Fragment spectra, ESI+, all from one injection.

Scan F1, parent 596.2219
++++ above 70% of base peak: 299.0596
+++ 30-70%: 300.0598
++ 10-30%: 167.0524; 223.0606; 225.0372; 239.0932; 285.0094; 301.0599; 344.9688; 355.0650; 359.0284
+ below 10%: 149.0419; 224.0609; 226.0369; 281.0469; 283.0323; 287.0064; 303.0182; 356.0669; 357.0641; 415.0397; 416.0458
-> Reads as siloxane background ion. (p = 0.95). Retention time: 8.7 min.

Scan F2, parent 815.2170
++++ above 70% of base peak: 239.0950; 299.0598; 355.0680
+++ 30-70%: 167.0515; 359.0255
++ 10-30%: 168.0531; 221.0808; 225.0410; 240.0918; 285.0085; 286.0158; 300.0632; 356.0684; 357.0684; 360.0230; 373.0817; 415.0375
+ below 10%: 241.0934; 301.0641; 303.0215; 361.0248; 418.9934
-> Reads as siloxane background ion. (p = 0.95). Retention time: 11.0 min.

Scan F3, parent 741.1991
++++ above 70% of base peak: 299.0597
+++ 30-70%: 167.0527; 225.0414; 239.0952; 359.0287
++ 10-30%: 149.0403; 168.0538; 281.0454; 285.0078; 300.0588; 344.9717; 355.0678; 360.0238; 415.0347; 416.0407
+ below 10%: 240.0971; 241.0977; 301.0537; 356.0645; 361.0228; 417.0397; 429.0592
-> Reads as siloxane background ion. (p = 0.95). Retention time: 10.3 min.

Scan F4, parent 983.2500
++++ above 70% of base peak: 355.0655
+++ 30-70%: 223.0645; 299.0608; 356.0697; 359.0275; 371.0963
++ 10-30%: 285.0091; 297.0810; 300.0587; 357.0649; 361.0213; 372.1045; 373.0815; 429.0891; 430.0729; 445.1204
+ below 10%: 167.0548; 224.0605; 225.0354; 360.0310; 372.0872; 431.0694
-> Reads as siloxane background ion. (p = 0.95). Retention time: 11.3 min.

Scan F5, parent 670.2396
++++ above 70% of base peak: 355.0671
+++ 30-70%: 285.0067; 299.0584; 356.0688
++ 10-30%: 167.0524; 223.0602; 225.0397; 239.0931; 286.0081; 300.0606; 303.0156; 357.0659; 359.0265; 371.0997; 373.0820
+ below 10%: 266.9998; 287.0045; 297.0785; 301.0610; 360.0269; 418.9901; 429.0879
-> Reads as siloxane background ion. (p = 0.95). Retention time: 9.1 min.

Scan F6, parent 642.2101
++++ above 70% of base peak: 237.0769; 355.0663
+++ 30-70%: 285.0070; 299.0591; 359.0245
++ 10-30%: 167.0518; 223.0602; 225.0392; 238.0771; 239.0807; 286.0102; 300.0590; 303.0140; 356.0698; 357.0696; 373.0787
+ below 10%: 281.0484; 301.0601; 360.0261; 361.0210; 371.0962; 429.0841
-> Reads as siloxane background ion. (p = 0.95). Retention time: 8.8 min.

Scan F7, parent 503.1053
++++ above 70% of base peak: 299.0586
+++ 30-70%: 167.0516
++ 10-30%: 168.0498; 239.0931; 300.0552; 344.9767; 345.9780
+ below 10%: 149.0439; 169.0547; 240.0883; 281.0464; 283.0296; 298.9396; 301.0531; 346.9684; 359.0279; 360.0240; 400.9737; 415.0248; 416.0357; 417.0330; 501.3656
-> Reads as siloxane background ion. (p = 0.95). Retention time: 8.9 min.

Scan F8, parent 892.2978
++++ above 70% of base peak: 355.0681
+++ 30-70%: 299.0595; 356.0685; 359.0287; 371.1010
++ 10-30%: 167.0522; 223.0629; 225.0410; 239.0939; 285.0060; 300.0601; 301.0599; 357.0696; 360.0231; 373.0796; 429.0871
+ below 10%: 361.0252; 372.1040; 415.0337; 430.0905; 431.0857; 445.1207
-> Reads as siloxane background ion. (p = 0.95). Retention time: 10.4 min.

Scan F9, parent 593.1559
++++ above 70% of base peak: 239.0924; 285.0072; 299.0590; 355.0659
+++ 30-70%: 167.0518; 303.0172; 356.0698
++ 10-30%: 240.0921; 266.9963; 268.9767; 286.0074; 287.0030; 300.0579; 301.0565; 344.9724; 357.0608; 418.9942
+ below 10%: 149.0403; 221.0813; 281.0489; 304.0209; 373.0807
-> Reads as siloxane background ion. (p = 0.95). Retention time: 9.0 min.

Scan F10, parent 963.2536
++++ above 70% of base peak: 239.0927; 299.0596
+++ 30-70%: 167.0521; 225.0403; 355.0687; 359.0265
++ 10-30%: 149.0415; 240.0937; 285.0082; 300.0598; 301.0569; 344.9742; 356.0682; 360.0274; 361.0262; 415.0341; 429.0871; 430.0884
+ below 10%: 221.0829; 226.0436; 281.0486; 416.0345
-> Reads as siloxane background ion. (p = 0.95). Retention time: 10.1 min.

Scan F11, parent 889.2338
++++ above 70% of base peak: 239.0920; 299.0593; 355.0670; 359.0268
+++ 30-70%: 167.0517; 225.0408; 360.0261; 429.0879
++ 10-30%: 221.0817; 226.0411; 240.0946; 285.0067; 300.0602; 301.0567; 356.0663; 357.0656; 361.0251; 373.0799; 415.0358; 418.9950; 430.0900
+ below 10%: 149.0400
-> Reads as siloxane background ion. (p = 0.95). Retention time: 10.5 min.

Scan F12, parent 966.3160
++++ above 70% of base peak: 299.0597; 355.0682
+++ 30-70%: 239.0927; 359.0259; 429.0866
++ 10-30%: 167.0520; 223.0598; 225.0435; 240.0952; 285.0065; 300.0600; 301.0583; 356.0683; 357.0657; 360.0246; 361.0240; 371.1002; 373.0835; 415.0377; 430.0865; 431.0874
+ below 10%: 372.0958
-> Reads as siloxane background ion. (p = 0.95). Retention time: 11.2 min.

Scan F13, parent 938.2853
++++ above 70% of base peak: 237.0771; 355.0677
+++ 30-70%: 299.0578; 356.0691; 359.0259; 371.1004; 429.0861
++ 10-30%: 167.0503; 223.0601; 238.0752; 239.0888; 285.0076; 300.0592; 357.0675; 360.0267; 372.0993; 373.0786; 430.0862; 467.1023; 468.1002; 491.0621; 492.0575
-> Reads as siloxane background ion. (p = 0.95). Retention time: 10.6 min.

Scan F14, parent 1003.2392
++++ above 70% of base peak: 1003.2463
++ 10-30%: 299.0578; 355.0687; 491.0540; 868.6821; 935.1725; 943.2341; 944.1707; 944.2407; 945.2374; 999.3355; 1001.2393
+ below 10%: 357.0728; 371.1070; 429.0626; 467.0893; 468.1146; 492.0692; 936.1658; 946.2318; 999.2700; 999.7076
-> Losses from the precursor: C3H9N to 944.1707, C5H8 to 935.1725. Retention time: 10.6 min.

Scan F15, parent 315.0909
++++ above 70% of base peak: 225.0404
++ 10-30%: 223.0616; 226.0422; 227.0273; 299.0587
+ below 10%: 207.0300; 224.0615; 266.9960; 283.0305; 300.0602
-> Reads as siloxane background ion. (p = 0.95). Retention time: 8.5 min.

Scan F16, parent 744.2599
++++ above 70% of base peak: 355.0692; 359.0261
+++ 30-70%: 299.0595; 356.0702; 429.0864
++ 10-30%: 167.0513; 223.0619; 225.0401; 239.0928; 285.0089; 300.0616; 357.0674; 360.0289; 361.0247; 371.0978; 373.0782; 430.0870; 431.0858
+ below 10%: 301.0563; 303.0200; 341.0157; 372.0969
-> Reads as siloxane background ion. (p = 0.95). Retention time: 9.4 min.

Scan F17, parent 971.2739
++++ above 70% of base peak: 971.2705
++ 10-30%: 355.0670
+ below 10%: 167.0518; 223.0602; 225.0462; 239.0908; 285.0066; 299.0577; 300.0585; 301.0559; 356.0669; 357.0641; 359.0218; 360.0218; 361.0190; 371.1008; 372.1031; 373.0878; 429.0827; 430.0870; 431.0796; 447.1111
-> Reads as siloxane background ion. (p = 0.95). Retention time: 11.1 min.

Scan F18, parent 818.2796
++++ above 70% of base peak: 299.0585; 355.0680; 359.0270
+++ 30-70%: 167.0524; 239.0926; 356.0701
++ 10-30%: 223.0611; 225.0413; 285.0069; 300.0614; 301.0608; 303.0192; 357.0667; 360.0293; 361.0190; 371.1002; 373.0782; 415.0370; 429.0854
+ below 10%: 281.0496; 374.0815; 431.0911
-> Reads as siloxane background ion. (p = 0.95). Retention time: 9.9 min.

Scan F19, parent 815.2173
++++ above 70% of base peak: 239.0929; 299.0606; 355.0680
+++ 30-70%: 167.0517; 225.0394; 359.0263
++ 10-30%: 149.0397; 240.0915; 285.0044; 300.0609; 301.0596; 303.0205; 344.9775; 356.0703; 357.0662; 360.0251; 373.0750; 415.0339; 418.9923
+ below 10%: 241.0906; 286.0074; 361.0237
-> Reads as siloxane background ion. (p = 0.95). Retention time: 10.0 min.

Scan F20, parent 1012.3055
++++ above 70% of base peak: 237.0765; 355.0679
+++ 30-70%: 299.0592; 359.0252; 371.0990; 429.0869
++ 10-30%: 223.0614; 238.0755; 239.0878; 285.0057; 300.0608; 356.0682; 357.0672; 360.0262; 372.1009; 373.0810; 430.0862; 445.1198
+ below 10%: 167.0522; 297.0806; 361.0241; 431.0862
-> Reads as siloxane background ion. (p = 0.95). Retention time: 11.2 min.

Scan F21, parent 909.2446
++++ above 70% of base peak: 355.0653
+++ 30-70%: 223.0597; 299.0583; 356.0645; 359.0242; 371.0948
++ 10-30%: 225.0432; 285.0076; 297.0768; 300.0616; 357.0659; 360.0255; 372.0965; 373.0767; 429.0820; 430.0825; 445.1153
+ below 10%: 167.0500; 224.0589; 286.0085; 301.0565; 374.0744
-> Reads as siloxane background ion. (p = 0.95). Retention time: 10.6 min.

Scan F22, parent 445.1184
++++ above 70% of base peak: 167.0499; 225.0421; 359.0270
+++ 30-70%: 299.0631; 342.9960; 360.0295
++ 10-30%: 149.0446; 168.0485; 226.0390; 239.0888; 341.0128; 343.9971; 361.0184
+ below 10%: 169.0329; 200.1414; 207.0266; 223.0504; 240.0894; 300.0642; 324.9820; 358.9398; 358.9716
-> Reads as siloxane background ion. (p = 0.95). Retention time: 9.2 min.

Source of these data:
Source given for the study: animalia
MS platform: maXis
Preparation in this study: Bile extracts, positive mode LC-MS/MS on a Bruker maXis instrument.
Material: bile
Method: positive mode LC-MS/MS, maXis
Study: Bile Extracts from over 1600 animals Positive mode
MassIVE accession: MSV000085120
